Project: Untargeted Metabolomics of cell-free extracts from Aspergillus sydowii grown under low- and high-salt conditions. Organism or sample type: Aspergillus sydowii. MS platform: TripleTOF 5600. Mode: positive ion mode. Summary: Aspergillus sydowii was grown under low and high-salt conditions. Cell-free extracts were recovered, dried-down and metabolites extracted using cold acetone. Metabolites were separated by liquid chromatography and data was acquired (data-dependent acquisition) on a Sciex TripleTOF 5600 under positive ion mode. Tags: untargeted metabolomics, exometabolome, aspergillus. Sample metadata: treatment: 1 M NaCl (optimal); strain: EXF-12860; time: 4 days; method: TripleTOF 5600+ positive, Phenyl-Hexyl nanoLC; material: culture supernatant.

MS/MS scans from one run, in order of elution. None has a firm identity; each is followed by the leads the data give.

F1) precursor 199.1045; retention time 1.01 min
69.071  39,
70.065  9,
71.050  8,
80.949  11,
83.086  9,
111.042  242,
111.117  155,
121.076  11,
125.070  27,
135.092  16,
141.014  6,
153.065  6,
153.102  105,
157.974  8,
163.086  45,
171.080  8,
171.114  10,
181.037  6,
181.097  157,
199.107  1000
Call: Not annotated.

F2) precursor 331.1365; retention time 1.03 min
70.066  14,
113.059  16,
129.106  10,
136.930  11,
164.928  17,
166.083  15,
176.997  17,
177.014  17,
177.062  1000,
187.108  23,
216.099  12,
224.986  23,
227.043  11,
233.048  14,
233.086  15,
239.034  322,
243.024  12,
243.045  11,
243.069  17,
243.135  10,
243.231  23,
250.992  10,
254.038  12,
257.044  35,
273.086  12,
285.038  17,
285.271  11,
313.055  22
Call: Tentative composition C14H20N4NaO4+. Another ion of the same compound would help confirm this.

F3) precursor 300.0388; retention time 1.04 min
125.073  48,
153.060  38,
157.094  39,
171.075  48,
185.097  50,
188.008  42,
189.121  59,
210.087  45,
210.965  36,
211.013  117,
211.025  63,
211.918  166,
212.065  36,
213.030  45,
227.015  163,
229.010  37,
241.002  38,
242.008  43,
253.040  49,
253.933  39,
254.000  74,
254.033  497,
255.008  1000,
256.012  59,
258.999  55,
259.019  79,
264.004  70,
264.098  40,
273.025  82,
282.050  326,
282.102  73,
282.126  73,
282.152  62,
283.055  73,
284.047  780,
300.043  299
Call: Candidate ion formulas, none certain: C14H10ClF3NO+ (score 0.51, explains 51%). If right, neutral C14H9ClF3NO, [M+H]+.

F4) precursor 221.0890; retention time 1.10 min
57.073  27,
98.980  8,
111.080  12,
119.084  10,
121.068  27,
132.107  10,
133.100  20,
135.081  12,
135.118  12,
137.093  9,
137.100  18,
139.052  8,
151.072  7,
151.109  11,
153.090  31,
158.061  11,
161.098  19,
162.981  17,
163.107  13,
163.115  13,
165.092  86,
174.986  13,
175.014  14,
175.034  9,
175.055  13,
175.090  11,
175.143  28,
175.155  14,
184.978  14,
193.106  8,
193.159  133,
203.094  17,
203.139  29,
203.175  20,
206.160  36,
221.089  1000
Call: Tentative composition C9H14N2NaO3+. Another ion of the same compound would help confirm this.

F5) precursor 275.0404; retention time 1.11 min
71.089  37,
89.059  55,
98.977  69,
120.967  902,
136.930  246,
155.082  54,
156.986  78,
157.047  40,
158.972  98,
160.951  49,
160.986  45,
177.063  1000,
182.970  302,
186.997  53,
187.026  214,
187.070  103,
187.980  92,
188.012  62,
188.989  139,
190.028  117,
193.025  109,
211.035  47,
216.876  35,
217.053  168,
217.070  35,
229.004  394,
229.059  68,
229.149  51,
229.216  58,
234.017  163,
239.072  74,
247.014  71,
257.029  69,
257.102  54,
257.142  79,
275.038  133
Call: Neutral losses: H3PO4 to 177.063. By mass alone: 89.059 C4H9O2+.

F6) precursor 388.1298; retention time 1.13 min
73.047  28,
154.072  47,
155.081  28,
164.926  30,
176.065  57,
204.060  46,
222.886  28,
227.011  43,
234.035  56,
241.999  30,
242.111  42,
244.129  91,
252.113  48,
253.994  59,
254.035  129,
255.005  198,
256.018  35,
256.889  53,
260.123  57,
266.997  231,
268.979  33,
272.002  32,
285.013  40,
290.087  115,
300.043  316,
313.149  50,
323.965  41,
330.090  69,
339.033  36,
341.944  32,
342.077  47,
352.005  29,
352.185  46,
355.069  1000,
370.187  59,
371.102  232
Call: Likely siloxane background ion.

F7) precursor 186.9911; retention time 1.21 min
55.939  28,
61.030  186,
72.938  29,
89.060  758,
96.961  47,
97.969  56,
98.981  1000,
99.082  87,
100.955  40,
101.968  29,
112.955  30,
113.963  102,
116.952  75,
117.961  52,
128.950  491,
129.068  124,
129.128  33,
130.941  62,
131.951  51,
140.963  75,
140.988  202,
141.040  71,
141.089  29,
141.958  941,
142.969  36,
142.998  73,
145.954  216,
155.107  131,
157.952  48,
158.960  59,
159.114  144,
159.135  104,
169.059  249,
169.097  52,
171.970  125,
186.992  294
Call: Likely inorganic or metal-containing ion.

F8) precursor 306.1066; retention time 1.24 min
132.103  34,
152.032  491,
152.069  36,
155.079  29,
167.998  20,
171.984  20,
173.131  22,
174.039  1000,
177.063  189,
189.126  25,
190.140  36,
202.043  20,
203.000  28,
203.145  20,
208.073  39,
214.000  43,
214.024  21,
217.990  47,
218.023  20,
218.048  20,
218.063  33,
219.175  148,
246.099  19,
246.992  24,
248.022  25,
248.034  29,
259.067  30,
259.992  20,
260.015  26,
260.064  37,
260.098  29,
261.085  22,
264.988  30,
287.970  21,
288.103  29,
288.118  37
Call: Neutral losses: C5H7NO3 to 177.063. Candidate ion formulas, none certain: C12H15F3N3O3+ (score 0.12, explains 66%).

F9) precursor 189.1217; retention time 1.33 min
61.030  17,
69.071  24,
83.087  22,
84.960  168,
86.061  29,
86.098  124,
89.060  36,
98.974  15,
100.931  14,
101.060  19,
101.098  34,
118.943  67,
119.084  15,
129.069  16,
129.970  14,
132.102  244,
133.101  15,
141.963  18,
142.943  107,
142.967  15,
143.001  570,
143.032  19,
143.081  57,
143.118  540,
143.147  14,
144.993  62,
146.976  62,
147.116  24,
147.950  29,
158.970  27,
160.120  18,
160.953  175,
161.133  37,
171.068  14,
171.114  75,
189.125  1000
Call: C8H17N2O3+; most likely C8H16N2O3 as [M+H]+. No structure assigned.

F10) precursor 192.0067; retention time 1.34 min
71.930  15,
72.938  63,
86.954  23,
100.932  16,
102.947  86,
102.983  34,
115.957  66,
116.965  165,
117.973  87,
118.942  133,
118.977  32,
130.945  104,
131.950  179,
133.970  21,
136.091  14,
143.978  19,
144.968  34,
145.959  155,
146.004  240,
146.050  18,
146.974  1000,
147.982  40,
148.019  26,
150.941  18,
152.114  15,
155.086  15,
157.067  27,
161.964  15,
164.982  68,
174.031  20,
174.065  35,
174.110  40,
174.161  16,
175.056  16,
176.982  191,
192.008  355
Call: Likely inorganic or metal-containing ion.

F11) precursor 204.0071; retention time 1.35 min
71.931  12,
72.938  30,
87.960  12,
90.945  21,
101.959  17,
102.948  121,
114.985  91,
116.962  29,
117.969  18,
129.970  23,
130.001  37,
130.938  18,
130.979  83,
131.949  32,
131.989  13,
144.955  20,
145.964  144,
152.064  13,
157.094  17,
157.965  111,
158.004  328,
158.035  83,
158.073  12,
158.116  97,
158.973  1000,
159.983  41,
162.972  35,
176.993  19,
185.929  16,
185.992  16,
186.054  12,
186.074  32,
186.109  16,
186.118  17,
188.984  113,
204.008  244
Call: Likely inorganic or metal-containing ion.

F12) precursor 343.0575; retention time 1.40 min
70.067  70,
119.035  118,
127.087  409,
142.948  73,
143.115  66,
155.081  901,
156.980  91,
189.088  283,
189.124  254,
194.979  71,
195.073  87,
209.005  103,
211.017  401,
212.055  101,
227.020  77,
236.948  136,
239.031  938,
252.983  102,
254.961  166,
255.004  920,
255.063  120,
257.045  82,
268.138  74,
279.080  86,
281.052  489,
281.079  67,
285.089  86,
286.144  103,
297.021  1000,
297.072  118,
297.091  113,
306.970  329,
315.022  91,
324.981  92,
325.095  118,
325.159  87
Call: Neutral losses: C5H8O4 to 211.017. By mass alone: 70.067 C4H8N+.

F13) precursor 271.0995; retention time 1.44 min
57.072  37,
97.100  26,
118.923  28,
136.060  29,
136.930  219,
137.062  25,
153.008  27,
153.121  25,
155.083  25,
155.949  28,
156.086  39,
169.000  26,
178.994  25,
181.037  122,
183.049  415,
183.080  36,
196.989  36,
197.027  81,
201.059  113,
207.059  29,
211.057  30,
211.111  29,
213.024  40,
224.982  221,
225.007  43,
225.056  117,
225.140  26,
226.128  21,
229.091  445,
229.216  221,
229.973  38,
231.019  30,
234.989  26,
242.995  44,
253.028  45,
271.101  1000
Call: Neutral losses: C2H2O to 229.091. By mass alone: 97.100 C7H13+.

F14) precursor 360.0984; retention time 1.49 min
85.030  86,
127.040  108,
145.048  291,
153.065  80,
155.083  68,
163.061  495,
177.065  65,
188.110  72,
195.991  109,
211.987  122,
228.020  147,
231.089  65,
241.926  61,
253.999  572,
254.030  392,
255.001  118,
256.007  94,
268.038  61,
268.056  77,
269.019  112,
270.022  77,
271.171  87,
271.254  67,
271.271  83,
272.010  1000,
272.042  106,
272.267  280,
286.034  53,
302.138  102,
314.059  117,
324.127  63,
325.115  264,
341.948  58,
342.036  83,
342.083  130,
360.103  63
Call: Neutral losses: C2H6O to 314.059. Candidate ion formulas, none certain: C15H17F3N3O2S+ (score 0.63, explains 74%). If right, neutral C15H16F3N3O2S, [M+H]+. If C15H17F3N3O2S+: fragments: 314.059 C13H11F3N3OS+, 272.010 C10H5F3N3OS+, 270.022 C12H7F3NOS+, 269.019 C11H7F2N2O2S+, 256.007 C11H5F3NOS+, 188.110 C9H15FNO2+, 127.040 C4H9F2S+.

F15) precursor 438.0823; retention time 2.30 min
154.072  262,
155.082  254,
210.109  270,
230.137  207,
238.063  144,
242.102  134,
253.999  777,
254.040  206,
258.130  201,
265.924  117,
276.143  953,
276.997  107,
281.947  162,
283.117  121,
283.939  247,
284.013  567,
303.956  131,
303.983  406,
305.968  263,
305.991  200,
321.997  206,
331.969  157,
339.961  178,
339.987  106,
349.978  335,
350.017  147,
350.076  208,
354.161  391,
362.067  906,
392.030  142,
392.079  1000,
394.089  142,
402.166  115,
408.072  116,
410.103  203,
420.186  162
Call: Neutral losses: CH2O to 408.072, CH2O2 to 392.079.
